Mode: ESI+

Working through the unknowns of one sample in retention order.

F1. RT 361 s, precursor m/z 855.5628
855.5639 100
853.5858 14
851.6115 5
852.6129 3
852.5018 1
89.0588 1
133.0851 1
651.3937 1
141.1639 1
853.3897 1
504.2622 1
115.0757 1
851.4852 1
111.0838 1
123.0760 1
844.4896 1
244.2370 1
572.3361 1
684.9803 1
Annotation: By mass alone: 141.1639 C10H21+, 89.0588 C4H9O2+.

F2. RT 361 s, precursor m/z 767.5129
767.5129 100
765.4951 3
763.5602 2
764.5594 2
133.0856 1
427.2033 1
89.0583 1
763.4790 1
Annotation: Ion formula probably C37H76NaO14+. This ion alone may not settle the call.

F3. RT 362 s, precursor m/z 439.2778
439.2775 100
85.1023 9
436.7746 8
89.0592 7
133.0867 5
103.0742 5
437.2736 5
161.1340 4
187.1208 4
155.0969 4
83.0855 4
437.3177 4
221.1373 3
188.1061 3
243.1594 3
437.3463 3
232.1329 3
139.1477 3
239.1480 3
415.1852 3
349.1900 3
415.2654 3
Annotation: By mass alone: 139.1477 C10H19+, 89.0592 C4H9O2+, 83.0855 C6H11+. Possible markers: 89.0592 (polyethylene glycol unit).

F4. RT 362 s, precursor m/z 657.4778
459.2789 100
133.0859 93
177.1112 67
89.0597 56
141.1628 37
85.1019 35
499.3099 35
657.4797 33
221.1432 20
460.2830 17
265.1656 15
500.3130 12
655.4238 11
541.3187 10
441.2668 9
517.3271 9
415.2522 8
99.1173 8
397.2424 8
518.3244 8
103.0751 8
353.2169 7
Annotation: Likely formula C33H68O12 ([M+H]+, ion C33H69O12+). Class: Organooxygen compounds. Confidence 0.80.
Annotated peaks: 85.1019: C6H13+; 89.0597: C4H9O2+; 99.1173: C7H15+; 103.0751: C5H11O2+; 133.0859: C6H13O3+; 141.1628: C10H21+; 177.1112: C8H17O4+; 353.2169: C16H33O8+; 397.2424: C18H37O9+; 415.2522: C18H39O10+; 441.2668: C20H41O10+; 459.2789: C20H43O11+; 499.3099: C23H47O11+; 657.4797: C33H69O12+ (precursor)

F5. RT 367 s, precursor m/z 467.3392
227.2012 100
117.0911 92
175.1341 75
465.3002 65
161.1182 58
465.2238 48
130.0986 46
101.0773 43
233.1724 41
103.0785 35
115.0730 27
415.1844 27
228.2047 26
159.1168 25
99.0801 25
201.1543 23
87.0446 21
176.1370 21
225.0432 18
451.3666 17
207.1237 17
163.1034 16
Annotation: Ion formula probably C27H47O6+. A better scan would help confirm this.

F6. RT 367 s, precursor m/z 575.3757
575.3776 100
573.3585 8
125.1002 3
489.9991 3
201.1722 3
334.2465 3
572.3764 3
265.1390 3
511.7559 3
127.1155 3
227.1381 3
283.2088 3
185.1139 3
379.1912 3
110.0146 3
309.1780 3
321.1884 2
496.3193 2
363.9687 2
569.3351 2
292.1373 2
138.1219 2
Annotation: Ion formula probably C28H56NaO10+. A better scan would help confirm this.

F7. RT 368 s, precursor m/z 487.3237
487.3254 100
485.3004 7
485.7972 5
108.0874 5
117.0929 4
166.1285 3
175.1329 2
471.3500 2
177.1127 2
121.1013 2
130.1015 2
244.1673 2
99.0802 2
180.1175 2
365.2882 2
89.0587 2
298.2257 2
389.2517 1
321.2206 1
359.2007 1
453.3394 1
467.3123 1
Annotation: Ion formula probably C24H48NaO8+. This ion alone may not settle the call.

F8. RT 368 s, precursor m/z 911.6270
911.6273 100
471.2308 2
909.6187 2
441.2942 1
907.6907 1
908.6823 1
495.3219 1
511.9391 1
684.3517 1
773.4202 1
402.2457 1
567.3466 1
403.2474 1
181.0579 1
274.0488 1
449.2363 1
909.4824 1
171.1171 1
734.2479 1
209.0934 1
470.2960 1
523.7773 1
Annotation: Composition C45H92NaO16+; not identified further. This ion alone may not settle the call.
